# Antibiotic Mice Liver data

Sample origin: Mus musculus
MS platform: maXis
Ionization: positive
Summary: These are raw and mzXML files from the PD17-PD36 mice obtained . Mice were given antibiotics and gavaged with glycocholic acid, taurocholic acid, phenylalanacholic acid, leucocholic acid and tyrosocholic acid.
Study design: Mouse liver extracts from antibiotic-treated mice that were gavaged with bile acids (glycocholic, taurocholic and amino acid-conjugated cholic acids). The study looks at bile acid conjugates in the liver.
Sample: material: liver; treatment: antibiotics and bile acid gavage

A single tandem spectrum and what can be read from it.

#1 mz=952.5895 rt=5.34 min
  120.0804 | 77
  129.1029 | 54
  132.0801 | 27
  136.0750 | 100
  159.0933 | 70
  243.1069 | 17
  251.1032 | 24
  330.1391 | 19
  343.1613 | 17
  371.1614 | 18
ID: Low-mass fragments fit 132.0801 C9H10N+, 120.0804 C8H10N+.
